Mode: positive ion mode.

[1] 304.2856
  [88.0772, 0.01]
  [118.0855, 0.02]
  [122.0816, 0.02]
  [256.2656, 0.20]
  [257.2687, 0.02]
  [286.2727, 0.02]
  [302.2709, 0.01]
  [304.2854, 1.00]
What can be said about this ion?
Ion formula probably C17H38NO3+. This scan alone may not settle the call. tR 5.9 min.

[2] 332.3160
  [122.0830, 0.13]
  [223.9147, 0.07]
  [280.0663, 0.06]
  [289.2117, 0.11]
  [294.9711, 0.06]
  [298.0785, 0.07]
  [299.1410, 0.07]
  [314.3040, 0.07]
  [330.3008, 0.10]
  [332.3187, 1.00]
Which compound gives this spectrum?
Ion formula probably C19H42NO3+. This scan alone may not settle the call. tR 6.5 min.

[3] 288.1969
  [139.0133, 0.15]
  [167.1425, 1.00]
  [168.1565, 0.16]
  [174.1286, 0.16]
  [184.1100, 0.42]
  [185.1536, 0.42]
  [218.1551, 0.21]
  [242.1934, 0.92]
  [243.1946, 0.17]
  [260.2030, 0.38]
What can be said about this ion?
Ion formula probably C18H26NO2+. This scan alone may not settle the call. tR 6.4 min.

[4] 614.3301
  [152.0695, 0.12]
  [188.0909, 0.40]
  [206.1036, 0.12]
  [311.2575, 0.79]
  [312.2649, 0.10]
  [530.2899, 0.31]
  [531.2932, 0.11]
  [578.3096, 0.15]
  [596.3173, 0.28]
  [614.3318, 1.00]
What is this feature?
Ion formula probably C27H53NO12P+. (p = 0.59). tR 6.4 min.
Peak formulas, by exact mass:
  206.1036 = C8H16NO5+
  311.2575 = C19H35O3+
  530.2899 = C26H45NO8P+ loss of CH8O4
  578.3096 = C27H49NO10P+ loss of 2 H2O
  614.3318 = precursor
Ranked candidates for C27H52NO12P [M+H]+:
  CCCCCCC=CCCCCCCCC(=O)OCC(O)COP(=O)(O)OCCNCC1(O)OCC(O)C(O)C1O (in silico), p=9%
  CCCCCCC=CCCCCCCCC(=O)OC(CO)COP(=O)(O)OCCNCC1(O)OCC(O)C(O)C1O (in silico), p=4%
  not listed, p=87%

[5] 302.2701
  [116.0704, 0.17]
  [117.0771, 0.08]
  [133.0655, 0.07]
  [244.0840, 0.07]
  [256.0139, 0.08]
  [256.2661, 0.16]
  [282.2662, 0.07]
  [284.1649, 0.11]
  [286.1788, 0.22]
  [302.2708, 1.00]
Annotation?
Ion formula probably C17H36NO3+. tR 6.0 min.

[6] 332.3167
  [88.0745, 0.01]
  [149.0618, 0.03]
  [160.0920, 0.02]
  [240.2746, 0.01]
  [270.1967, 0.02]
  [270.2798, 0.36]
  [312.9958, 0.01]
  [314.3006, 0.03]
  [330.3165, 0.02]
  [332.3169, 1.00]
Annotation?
Ion formula probably C19H42NO3+. (p = 0.80). tR 5.9 min.
Peak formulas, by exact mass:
  270.2798 = C17H36NO+ loss of C2H6O2
  332.3169 = precursor

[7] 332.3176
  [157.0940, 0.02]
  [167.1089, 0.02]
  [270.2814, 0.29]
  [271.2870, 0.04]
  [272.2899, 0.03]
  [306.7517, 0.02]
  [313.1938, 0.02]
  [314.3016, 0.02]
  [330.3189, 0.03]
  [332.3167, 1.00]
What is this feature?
Ion formula probably C19H42NO3+. This scan alone may not settle the call. tR 5.9 min.

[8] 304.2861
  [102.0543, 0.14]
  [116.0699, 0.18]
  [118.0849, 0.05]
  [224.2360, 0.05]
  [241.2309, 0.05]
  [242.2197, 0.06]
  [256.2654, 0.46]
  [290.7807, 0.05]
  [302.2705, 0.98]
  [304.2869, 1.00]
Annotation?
Ion formula probably C17H38NO3+. This scan alone may not settle the call. tR 6.0 min.

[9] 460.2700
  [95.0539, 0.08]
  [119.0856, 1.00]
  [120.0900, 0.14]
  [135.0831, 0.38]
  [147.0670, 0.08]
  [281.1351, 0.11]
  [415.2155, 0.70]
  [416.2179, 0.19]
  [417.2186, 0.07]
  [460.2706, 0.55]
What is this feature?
Fragments with one fitting formula: 147.0670 C7H7N4+, 119.0856 C9H11+. No formula scored well. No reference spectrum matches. tR 6.1 min.

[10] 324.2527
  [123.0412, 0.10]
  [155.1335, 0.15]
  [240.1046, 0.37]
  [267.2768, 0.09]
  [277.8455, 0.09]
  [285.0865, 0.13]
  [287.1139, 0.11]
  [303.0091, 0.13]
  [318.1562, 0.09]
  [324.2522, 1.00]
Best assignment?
Ion formula probably C17H35NNaO3+. This ion alone may not settle the call. tR 6.5 min.

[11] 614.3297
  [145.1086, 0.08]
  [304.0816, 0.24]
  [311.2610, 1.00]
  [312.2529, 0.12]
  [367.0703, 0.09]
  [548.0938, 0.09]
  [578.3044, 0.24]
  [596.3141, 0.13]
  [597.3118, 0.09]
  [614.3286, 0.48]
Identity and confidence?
Fragments with one fitting formula: 145.1086 C5H13N4O+. No formula scored well. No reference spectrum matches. tR 6.2 min.

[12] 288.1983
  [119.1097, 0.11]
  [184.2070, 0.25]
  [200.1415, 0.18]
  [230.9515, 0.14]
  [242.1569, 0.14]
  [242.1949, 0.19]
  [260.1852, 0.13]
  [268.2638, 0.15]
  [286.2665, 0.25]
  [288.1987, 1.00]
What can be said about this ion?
Ion formula probably C15H30NO2S+. This scan alone may not settle the call. tR 6.2 min.

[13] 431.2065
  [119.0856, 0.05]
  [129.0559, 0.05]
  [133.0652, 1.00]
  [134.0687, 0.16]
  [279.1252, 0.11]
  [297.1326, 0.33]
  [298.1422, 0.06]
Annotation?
Ion formula probably C24H31O7+. This scan alone may not settle the call. (p = 0.79). tR 5.9 min.
Peak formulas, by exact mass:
  119.0856 = C9H11+
  129.0559 = C6H9O3+
  133.0652 = C9H9O+
  297.1326 = C15H21O6+

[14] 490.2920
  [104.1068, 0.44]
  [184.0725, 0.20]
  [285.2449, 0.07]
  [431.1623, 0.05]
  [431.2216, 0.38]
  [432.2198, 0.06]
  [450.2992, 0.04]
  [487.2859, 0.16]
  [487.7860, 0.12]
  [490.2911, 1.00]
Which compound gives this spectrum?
[M+Na]+ of LPC 14:0, C22H46NO7P. tR 6.4 min.

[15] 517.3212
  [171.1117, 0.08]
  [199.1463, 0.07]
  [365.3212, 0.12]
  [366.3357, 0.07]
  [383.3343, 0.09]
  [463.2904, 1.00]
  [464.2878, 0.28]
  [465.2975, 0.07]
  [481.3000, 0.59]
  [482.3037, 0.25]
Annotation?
Precursor loses 2 H2O to 481.3000, 3 H2O to 463.2904. No formula scored well. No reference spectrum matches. tR 5.8 min.

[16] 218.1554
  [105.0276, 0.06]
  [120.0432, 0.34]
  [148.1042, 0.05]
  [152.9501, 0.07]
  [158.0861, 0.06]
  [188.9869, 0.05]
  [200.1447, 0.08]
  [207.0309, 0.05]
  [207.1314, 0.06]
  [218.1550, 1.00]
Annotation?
Ion formula C14H20NO+; adduct and structure open. This scan alone may not settle the call. tR 5.8 min.

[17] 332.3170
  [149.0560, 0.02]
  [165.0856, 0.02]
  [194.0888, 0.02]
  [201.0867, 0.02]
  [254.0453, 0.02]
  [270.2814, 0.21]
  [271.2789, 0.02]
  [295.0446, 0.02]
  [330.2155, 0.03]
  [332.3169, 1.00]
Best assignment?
Ion formula probably C19H42NO3+. This scan alone may not settle the call. tR 5.9 min.

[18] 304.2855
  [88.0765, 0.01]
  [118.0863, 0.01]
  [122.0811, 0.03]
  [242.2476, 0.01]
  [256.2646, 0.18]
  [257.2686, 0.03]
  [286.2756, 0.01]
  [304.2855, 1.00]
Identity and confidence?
Tentatively N,N-bis(2-hydroxyethyl)tridecan-1-amine oxide, CCCCCCCCCCCCC[N+]([O-])(CCO)CCO or a related isomer (C17H37NO3, [M+H]+). Class: Organonitrogen compounds. (p = 0.52). tR 5.9 min.
Peak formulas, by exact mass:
  118.0863 = C5H12NO2+
  122.0811 = C4H12NO3+
  256.2646 = C16H34NO+ loss of CH4O2
  286.2756 = C17H36NO2+ loss of H2O
  304.2855 = precursor
Ranked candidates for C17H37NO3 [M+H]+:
  N,N-bis(2-hydroxyethyl)tridecan-1-amine oxide, CCCCCCCCCCCCC[N+]([O-])(CCO)CCO, p=40%
  not listed, p=60%

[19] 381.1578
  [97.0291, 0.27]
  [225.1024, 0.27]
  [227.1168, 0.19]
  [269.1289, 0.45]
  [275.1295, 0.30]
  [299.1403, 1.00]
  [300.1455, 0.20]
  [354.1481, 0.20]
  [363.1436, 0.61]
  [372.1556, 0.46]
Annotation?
Precursor loses HCN to 354.1481. Fragments with one fitting formula: 97.0291 C5H5O2+. No formula scored well. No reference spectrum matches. tR 5.8 min.

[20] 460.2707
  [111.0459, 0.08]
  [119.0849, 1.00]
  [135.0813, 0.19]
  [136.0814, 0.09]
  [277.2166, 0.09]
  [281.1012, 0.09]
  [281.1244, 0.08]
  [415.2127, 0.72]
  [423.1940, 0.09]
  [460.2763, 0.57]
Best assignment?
Precursor loses C2H7N to 415.2127. Fragments with one fitting formula: 135.0813 C9H11O+. No formula scored well. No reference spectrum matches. tR 6.1 min.

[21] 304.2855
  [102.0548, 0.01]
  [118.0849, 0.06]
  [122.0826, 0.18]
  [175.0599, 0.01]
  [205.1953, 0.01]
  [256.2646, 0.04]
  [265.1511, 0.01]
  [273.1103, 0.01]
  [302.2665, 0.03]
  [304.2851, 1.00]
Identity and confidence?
Ion formula probably C17H38NO3+. This scan alone may not settle the call. tR 5.7 min.

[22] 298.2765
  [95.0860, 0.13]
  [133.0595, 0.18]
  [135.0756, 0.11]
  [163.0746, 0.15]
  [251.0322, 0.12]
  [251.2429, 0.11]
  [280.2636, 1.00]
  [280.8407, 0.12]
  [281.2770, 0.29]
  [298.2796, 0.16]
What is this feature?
Fragments with one fitting formula: 95.0860 C7H11+. No formula scored well. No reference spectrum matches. tR 6.0 min.

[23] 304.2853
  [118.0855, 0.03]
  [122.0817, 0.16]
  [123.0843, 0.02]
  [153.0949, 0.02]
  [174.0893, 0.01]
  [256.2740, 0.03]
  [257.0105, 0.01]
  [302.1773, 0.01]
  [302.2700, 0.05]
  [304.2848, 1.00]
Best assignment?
Ion formula probably C17H38NO3+. (p = 0.79). tR 5.8 min.
Peak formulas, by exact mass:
  122.0817 = C4H12NO3+
  304.2848 = precursor

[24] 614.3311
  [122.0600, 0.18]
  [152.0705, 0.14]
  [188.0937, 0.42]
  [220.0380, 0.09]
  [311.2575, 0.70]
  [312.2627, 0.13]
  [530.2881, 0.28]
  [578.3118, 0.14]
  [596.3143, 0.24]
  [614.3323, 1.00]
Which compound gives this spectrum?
Ion formula probably C27H53NO12P+. (p = 0.59). tR 6.3 min.
Peak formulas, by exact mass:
  122.0600 = C7H8NO+
  152.0705 = C8H10NO2+
  220.0380 = C7H11NO5P+
  311.2575 = C19H35O3+
  530.2881 = C26H45NO8P+ loss of CH8O4
  578.3118 = C27H49NO10P+ loss of 2 H2O
  614.3323 = precursor
Ranked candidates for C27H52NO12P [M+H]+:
  CCCCCCC=CCCCCCCCC(=O)OCC(O)COP(=O)(O)OCCNCC1(O)OCC(O)C(O)C1O (in silico), p=9%
  CCCCCCC=CCCCCCCCC(=O)OC(CO)COP(=O)(O)OCCNCC1(O)OCC(O)C(O)C1O (in silico), p=4%
  not listed, p=87%

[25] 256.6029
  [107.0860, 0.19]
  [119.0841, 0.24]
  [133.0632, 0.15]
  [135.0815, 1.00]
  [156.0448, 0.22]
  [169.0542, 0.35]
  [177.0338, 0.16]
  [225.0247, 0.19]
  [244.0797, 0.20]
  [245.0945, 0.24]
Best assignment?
No formula scored well. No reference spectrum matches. tR 6.1 min.

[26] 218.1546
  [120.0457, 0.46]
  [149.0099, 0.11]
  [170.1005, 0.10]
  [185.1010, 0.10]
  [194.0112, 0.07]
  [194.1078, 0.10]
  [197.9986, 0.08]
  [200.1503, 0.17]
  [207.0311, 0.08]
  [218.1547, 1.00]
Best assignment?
Ion formula C14H20NO+; adduct and structure open. This scan alone may not settle the call. tR 5.8 min.

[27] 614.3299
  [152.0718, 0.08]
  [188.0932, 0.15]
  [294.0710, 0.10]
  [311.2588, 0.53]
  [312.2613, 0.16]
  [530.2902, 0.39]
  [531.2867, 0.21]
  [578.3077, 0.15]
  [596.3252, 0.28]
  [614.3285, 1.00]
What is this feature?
Precursor loses 2 H2O to 578.3077. Fragments with one fitting formula: 152.0718 C8H10NO2+. No formula scored well. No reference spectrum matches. tR 6.4 min.

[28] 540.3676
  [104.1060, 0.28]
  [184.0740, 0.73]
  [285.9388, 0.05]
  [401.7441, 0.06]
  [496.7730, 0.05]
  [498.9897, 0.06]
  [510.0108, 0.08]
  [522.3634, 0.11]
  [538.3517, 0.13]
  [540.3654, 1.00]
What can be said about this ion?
Ion formula probably C26H55NO8P+. Class: Glycerophospholipids. (p = 0.80). tR 6.2 min.
Peak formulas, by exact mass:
  184.0740 = C5H15NO4P+
  540.3654 = precursor

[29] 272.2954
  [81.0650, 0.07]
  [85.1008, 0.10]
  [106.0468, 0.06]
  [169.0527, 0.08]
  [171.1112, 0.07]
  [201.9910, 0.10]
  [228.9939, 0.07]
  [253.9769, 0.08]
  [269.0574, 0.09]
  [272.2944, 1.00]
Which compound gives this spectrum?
Ion formula probably C17H38NO+. tR 6.4 min.

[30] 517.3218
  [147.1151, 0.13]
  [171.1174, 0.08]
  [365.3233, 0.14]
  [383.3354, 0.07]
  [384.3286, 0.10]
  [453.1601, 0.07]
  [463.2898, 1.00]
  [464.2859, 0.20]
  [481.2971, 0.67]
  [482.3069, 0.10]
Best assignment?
Precursor loses 3 H2O to 463.2898. Fragments with one fitting formula: 171.1174 C13H15+. No formula scored well. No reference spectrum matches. tR 5.8 min.

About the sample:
Organism or sample type: Mus musculus
Instrument: maXis
Material: fetal intestine
Treatment: Streptococcus with saline
Study: CalTech murine model autism study
